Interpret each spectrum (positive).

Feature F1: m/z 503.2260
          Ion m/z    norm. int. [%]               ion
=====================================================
           67.054                25           C5H7+
           93.070                 5           C7H9+
           95.049               100          C6H7O+
           95.085                 4
           96.052                10
          109.065                 3
          111.080                 8         C7H11O+
          121.101                 4
          123.116                 9          C9H15+
          137.059                 4         C8H9O2+
          147.080                 4
          149.096                 6        C10H13O+
          151.073                 7
          165.055                 3
          175.075                12       C11H11O2+
          191.070                 4       C11H11O3+
          191.106                 4
          193.085                 4       C11H13O3+
          205.122                 4       C13H17O2+
          207.065                 7       C11H11O4+
          217.085                 3
          219.065                 2
          233.117                11       C14H17O3+
          235.060                 4
          237.075                 3
          245.080                 3
          247.096                 3
          249.112                 4
          251.127                 8       C14H19O4+
          273.076                 6       C15H13O5+
          273.111                 3
          285.112                 4       C17H17O4+
          391.138                 6       C20H23O8+
          395.183                 9       C24H27O5+
          467.217                 2
          485.170                10
Call: Tentative composition C27H35O9+. RT 4.4 min.

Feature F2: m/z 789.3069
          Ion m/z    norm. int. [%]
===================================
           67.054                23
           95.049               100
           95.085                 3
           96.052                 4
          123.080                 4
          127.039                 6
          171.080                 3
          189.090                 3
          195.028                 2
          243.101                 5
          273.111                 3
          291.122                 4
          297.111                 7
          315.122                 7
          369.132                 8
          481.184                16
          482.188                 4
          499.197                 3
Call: Small ions: 127.039 C6H7O3+, 95.049 C6H7O+, 67.054 C5H7+. No formula scored well. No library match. RT 4.4 min.

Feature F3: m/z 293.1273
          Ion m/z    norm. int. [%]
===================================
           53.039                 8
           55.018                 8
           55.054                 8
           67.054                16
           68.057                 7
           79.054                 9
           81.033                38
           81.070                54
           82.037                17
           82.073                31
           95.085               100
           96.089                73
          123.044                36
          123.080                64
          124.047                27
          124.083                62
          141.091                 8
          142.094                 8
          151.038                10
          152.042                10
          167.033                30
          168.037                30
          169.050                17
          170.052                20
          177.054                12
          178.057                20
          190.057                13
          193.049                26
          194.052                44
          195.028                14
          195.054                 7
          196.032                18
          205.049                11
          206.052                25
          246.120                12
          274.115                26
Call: Small ions: 141.091 C8H13O2+, 123.080 C8H11O+, 123.044 C7H7O2+, 95.085 C7H11+, 81.070 C6H9+, 81.033 C5H5O+, 79.054 C6H7+, 67.054 C5H7+, 55.054 C4H7+, 55.018 C3H3O+, 53.039 C4H5+. No formula scored well. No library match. RT 4.4 min.

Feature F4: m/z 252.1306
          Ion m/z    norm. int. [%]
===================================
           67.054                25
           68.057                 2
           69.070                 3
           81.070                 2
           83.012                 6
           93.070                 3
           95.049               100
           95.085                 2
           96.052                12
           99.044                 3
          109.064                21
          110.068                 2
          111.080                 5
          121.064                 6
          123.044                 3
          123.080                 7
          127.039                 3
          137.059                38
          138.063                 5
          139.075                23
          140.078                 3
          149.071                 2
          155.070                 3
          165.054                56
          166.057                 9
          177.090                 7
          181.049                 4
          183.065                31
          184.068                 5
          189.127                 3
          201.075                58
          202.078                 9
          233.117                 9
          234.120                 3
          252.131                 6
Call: Ion C14H19O4+, likely [M+H]+ of C14H18O4; structure open. What was isolated is the M+1 isotope of that ion. RT 4.4 min.

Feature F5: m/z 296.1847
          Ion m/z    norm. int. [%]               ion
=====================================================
           67.054                13           C5H7+
           69.070                 4           C5H9+
           71.085                 4
           81.070                 7           C6H9+
           83.012                 3
           93.070                 5           C7H9+
           95.049                74          C6H7O+
           95.085                 7          C7H11+
           96.052                 7
           99.080                 4         C6H11O+
          107.085                 4          C8H11+
          109.065                11          C7H9O+
          109.101                 4
          111.080                 4
          121.101                 4
          123.080                 6         C8H11O+
          131.085                 3
          135.116                 3
          137.059                19         C8H9O2+
          139.075                19        C8H11O2+
          147.117                 3
          149.095                 7        C10H13O+
          155.070                 5        C8H11O3+
          161.132                 4
          165.054                48         C9H9O3+
          177.090                 6       C11H13O2+
          183.065                41        C9H11O4+
          189.127                 4        C13H17O+
          201.075               100
          202.079                 5
          219.101                 4
          233.116                13 C14H17O3+ (loss of C2H9NO)
          251.127                94 C14H19O4+ (loss of C2H7N)
          252.131                 9
          265.109                 7
          277.215                 4
Call: Ion C16H26NO4+, likely [M+NH4]+ of C16H22O4; structure open. RT 4.3 min.

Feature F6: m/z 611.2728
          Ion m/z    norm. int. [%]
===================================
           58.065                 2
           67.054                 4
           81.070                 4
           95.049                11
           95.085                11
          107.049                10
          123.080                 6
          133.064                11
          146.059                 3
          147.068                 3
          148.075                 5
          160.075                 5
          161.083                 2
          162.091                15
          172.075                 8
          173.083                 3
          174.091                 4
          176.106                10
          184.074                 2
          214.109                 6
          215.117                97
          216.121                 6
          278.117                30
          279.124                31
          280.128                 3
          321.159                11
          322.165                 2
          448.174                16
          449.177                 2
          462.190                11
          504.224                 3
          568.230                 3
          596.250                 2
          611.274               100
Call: Small ions: 123.080 C8H11O+, 107.049 C7H7O+, 95.085 C7H11+, 95.049 C6H7O+. Candidate ion formulas, none certain: C36H39N2O7+ (96% of fragment height). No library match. RT 4.3 min.

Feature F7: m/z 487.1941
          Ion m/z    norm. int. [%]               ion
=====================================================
           67.054                22           C5H7+
           95.049               100          C6H7O+
           96.052                 7
          137.059                 3
          147.080                 4
          163.075                 2
          165.054                 4
          165.091                 3
          175.075                 4       C11H11O2+
          181.049                 6         C9H9O4+
          181.085                 3
          191.070                 3
          193.085                29       C11H13O3+
          194.089                 2
          197.164                 3
          203.070                 4
          203.106                 2
          205.122                 3
          207.065                 3
          209.080                 2
          219.065                 4
          221.080                16       C12H13O4+
          231.101                 4
          233.117                12       C14H17O3+
          237.075                 4
          239.091                44       C12H15O5+
          240.094                 3
          247.096                 3
          249.112                13       C14H17O4+
          250.115                 3
          251.127                 9       C14H19O4+
          375.142                 5       C20H23O7+
          419.132                 2
          441.190                 3
          469.184                10 C26H29O8+ (loss of H2O)
          487.195                23       precursor
Call: Ion C26H31O9+, likely [M+H]+ of C26H30O9; structure open. RT 4.4 min.

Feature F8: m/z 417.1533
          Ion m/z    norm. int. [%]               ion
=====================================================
           58.065                 2
           67.054                26           C5H7+
           81.070                 3
           95.049               100          C6H7O+
           95.085                 7          C7H11+
           96.052                 5
          121.101                 3
          123.044                 2
          123.080                 2
          134.096                 3
          139.039                 2
          151.050                 3
          151.073                 6
          167.070                17        C9H11O3+
          168.076                 6
          173.059                 3
          181.049                11         C9H9O4+
          189.090                 2
          191.070                 4       C11H11O3+
          205.085                 3
          207.101                 3
          231.101                 5       C14H15O3+
          233.080                 3
          233.116                 2
          235.096                 2
          249.111                 6       C14H17O4+
          398.168                 2
          399.136                 3
          417.154                17       precursor
Call: Tentative composition C22H25O8+. RT 4.3 min.

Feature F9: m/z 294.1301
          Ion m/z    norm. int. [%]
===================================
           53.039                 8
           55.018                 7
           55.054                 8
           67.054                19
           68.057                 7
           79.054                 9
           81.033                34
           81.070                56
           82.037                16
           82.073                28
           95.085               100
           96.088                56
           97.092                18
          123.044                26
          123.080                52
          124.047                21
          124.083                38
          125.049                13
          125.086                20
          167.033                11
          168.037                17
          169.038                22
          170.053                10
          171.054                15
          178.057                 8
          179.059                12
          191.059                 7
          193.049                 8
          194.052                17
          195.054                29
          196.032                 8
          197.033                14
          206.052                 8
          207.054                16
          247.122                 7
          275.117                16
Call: Small ions: 123.080 C8H11O+, 123.044 C7H7O2+, 95.085 C7H11+, 81.070 C6H9+, 81.033 C5H5O+, 79.054 C6H7+, 67.054 C5H7+, 55.054 C4H7+, 55.018 C3H3O+, 53.039 C4H5+. No formula scored well. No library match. RT 4.4 min.

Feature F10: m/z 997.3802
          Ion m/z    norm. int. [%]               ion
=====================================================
           95.049               100          C6H7O+
           96.052                 2
          127.039                 7         C6H7O3+
          171.080                 4
          189.090                 4       C12H13O2+
          243.101                 7       C15H15O3+
          251.106                 3
          279.101                 2
          297.111                 9       C18H17O4+
          315.122                 9       C18H19O5+
          369.132                11       C21H21O6+
          387.143                 2
          409.163                 3
          481.184                27       C27H29O8+
          482.187                 3
          499.204                 5        C38H27O+
          521.176                 3
Call: Tentative composition C54H61O18+. This ion alone may not settle the call. RT 4.4 min.

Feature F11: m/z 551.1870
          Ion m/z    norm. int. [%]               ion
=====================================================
           67.054                 7           C5H7+
           81.070                 2           C6H9+
           95.049                25          C6H7O+
           95.085                 4          C7H11+
           96.052                 2
           98.096                 2
          123.080                 3         C8H11O+
          137.059                 1         C8H9O2+
          151.072                 5      C7H12NaO2+
          167.033                 3         C8H7O4+
          176.044                 1
          177.053                 2
          181.049                 2         C9H9O4+
          184.073                 2
          193.049                 3        C10H9O4+
          195.028                 3         C9H7O5+
          202.109                 2
          203.033                 2        C11H7O4+
          227.067                 3     C12H12NaO3+
          233.117                 1       C14H17O3+
          249.111                 2       C14H17O4+
          262.130                 3
          271.093                25     C14H16NaO4+
          272.096                 2
          273.110                 3       C16H17O4+
          278.139                 2
          287.088                 6     C14H16NaO5+
          301.071                 1       C16H13O6+
          302.136                 1
          303.083                14     C14H16NaO6+
          320.149                 2
          509.178                 4 C26H30NaO9+ (loss of C2H2O)
          510.180                 2
          511.194                 2
          533.176                 5 C28H30NaO9+ (loss of H2O)
          551.187               100       precursor
Call: Tentative composition C28H32NaO10+. RT 4.4 min.

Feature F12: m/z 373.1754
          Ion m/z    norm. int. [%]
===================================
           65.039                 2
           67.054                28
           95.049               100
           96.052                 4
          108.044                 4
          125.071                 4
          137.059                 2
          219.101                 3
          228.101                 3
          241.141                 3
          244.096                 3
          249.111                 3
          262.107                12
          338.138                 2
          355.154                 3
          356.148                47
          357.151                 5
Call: Losses from the precursor: NH3 to 356.148. Candidate ion formulas, none certain: C20H25N2O5+ (81% of fragment height). Under C20H25N2O5+: peaks explained: 356.148 C20H22NO5+, 262.107 C14H16NO4+, 95.049 C6H7O+, 67.054 C5H7+. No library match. RT 4.3 min.

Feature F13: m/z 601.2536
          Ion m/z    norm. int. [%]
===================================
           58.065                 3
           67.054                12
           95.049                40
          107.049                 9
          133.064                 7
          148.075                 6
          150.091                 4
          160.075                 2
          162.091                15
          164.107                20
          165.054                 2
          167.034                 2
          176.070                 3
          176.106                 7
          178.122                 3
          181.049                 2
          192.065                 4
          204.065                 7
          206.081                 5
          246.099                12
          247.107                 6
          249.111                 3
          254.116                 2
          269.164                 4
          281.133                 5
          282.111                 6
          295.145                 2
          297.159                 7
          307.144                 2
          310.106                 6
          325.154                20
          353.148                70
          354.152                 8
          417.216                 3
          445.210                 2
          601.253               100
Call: Small ions: 164.107 C10H14NO+, 150.091 C9H12NO+, 107.049 C7H7O+, 95.049 C6H7O+, 67.054 C5H7+. Candidate ion formulas, none certain: C34H37N2O8+ (96% of fragment height). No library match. RT 4.3 min.

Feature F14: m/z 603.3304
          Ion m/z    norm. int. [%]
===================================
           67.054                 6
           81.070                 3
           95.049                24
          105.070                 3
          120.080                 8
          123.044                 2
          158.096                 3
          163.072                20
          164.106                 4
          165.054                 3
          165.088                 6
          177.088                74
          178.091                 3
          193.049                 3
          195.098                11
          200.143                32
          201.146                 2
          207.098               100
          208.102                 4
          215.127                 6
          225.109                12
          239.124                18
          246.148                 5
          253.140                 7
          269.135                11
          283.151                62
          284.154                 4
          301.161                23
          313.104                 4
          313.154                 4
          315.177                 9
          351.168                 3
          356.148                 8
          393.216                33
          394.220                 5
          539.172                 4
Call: Small ions: 120.080 C8H10N+, 95.049 C6H7O+, 67.054 C5H7+. No formula scored well. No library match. RT 4.3 min.

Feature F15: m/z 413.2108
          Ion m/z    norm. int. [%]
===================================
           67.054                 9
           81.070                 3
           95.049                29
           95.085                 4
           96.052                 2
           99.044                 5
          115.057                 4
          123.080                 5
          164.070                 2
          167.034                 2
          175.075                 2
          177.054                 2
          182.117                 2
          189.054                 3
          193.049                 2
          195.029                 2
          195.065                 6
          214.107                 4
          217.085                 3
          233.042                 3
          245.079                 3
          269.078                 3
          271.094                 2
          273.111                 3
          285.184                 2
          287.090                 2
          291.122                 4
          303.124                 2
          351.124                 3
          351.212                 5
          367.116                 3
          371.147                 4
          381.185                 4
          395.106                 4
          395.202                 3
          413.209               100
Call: Losses from the precursor: CH4O to 381.185. Small ions: 123.080 C8H11O+, 99.044 C5H7O2+, 95.085 C7H11+, 95.049 C6H7O+, 81.070 C6H9+, 67.054 C5H7+. Candidate ion formulas, none certain: C16H33N2O10+ (62% of fragment height). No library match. RT 4.4 min.

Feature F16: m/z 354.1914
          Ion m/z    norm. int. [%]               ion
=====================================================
           67.054                20           C5H7+
           71.049                 9          C4H7O+
           74.096                10
           81.070                30           C6H9+
           83.013                 5         C4H3O2+
           95.049                62          C6H7O+
           95.085                28          C7H11+
           96.052                 7
           99.080                 6         C6H11O+
          109.065                 4          C7H9O+
          113.096                 4         C7H13O+
          123.080                13         C8H11O+
          127.039                 6         C6H7O3+
          131.085                 5         C10H11+
          136.061               100
          137.058                 5
          149.096                 8        C10H13O+
          151.075                63        C9H11O2+
          153.054                 9         C8H9O3+
          163.074                 4
          165.073                14
          167.033                 6         C8H7O4+
          170.060                15        C11H8NO+
          175.075                 6       C11H11O2+
          177.091                 6       C11H13O2+
          181.068                 6
          195.029                 5         C9H7O5+
          203.106                 5       C13H15O2+
          219.137                36       C14H19O2+
          231.101                 8
          249.112                10       C14H17O4+
          291.126                 5
          291.192                 8
          313.104                80
          314.107                 8
          317.173                 5
Call: Ion C18H28NO6+, likely [M+NH4]+ of C18H24O6; structure open. This scan alone may not settle the call. RT 4.3 min.
Possible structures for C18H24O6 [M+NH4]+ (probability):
  Dihydrotetrodecamycin, CC1OC(=O)C2=C1OC1C(O)C3(O)CCCCC3C(C)(C2=O)C1C: 22%
  CC1C2OC(=O)C3C(=O)C(C)(O)OC2C2CCCCC2C1(C)C3=O: 6%
  other: 72%

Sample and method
Species named by the depositors: Alternaria
MS platform: Q Exactive
Extract: ethyl acetate
Method: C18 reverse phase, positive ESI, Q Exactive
Time: 3 weeks
Material: fungal culture extract
Project: Chemical and Genetic Fungal Diversity
Keywords: LCMS, ALTERNARIA
Repository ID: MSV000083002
